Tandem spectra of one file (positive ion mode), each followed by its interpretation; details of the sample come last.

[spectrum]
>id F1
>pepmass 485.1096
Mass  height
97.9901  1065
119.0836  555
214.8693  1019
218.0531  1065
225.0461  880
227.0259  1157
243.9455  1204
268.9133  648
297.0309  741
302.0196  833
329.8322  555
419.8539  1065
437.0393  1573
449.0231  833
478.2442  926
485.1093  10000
Ion formula probably C23H21F3N2NaO3S+. This ion alone may not settle the call. Eluted at 9.2 min.

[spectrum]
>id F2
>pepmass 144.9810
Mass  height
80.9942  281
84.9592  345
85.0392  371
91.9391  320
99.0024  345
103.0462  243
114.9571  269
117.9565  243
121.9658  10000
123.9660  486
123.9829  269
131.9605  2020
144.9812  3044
Reads as inorganic or metal-containing ion. (p = 0.80). Eluted at 9.3 min.

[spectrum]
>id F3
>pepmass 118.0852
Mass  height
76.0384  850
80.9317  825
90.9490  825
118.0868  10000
Ion formula probably C5H12NO2+. A better scan would help confirm this. Eluted at 10.0 min.

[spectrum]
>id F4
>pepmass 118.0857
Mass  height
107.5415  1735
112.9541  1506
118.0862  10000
Ion formula probably C5H12NO2+. A better scan would help confirm this. Eluted at 10.1 min.

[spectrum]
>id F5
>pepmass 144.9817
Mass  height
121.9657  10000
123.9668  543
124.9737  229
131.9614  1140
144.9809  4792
Ion formula probably C5H2N2NaS+. A better scan would help confirm this. Much of the strong signal is not assigned to this ion. Eluted at 10.4 min.

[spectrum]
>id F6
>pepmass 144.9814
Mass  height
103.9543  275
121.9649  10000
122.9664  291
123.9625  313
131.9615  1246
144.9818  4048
Reads as inorganic or metal-containing ion. (p = 0.80). Eluted at 11.0 min.

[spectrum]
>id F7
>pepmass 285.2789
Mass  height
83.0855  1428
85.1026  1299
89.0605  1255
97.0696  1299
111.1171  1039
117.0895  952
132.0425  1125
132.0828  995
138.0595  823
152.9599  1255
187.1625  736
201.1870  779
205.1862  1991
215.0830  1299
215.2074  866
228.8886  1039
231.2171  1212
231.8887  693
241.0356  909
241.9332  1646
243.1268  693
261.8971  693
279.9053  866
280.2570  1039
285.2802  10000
Ion C18H37O2+, likely [M+H]+ of C18H36O2; structure open. Eluted at 11.1 min.

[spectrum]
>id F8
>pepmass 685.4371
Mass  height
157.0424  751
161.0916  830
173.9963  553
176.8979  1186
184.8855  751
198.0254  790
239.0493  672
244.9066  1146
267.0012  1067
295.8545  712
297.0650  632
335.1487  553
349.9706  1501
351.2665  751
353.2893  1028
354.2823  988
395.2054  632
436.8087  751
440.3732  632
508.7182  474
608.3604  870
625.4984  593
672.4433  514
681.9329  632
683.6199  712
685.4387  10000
Ion formula C42H63NaO4P+; adduct and structure open. This ion alone may not settle the call. Eluted at 11.1 min.

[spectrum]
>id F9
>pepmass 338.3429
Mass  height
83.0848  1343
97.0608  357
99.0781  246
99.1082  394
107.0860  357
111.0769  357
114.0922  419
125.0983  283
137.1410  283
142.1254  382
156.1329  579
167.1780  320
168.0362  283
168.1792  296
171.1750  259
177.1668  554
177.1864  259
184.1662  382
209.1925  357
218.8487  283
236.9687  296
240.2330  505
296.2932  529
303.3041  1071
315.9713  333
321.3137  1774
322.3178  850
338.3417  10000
Ion formula probably C22H44NO+. Eluted at 11.4 min.

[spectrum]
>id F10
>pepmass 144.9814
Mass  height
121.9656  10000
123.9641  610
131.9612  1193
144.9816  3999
Reads as inorganic or metal-containing ion. (p = 0.80). Eluted at 11.9 min.

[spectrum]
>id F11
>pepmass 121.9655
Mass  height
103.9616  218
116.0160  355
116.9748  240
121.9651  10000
Reads as inorganic or metal-containing ion. A better scan would help confirm this. (p = 0.70). Eluted at 12.3 min.

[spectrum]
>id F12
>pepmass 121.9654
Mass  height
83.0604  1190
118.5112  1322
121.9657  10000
Reads as inorganic or metal-containing ion. A better scan would help confirm this. (p = 0.58). Eluted at 12.3 min.

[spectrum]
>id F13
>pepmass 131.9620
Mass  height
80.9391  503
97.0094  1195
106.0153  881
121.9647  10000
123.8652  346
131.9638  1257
Reads as inorganic or metal-containing ion. A better scan would help confirm this. (p = 0.63). Eluted at 12.7 min.

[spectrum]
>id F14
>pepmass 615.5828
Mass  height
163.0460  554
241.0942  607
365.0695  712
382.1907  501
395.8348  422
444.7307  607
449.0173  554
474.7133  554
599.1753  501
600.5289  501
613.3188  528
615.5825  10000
Ion formula probably C38H76N2NaO2+. This ion alone may not settle the call. Eluted at 13.0 min.

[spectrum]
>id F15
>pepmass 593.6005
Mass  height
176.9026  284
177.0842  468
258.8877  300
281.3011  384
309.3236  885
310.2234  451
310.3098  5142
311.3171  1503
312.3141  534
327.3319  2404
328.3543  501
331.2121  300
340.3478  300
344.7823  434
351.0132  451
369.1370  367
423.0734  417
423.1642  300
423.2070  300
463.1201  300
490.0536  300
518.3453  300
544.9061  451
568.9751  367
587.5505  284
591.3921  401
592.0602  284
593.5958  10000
Ion formula probably C38H77N2O2+. (p = 0.59). Eluted at 13.1 min.
Chance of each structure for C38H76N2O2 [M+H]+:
- CCCCCCCCCCCCCCCCCC(=O)NCCNC(=O)CCCCCCCCCCCCCCCCC: 38%
- something else: 62%
Peak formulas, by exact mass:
- 593.5958: precursor
- 328.3543: C21H46NO+
- 310.3098: C20H40NO+
- 309.3236: C20H41N2+

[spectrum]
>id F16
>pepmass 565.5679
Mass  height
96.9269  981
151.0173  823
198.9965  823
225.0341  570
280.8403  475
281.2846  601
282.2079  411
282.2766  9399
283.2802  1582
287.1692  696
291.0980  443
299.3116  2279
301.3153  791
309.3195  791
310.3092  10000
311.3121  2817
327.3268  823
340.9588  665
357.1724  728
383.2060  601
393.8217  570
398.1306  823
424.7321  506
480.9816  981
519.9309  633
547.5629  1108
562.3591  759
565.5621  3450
Ion formula probably C36H73N2O2+. (p = 0.60). Eluted at 13.1 min.
Chance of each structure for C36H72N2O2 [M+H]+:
- N-[2-(hexadecanoylamino)ethyl]octadecanamide, CCCCCCCCCCCCCCCCCC(=O)NCCNC(=O)CCCCCCCCCCCCCCC: 15%
- N-[4-(hexadecanoylamino)butyl]hexadecanamide, CCCCCCCCCCCCCCCC(=O)NCCCCNC(=O)CCCCCCCCCCCCCCC: 5%
- something else: 80%
Peak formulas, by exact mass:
- 565.5621: precursor
- 327.3268: C21H43O2+
- 310.3092: C20H40NO+
- 282.2766: C18H36NO+
- 281.2846: C19H37O+

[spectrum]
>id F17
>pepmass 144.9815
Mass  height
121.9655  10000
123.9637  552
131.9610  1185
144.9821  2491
Reads as inorganic or metal-containing ion. (p = 0.80). Eluted at 13.2 min.

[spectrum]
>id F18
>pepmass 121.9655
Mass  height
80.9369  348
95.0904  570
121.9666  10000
Reads as inorganic or metal-containing ion. A better scan would help confirm this. (p = 0.78). Eluted at 13.4 min.

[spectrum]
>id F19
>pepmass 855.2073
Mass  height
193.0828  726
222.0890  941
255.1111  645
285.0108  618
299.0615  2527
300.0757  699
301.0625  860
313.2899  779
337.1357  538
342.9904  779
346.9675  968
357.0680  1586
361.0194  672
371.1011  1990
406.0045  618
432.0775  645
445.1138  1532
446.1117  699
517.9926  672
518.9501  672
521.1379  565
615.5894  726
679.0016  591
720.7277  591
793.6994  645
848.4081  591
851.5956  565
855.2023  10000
Ion formula probably C42H40NaO18+. A better scan would help confirm this. (p = 0.78). Eluted at 13.4 min.
Peak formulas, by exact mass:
- 855.2023: precursor
- 371.1011: C25H16NaO2+
- 299.0615: C9H15O11+
- 193.0828: C9H14NaO3+

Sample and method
Mass spectrometer: maXis 4G
Run type: blank
Data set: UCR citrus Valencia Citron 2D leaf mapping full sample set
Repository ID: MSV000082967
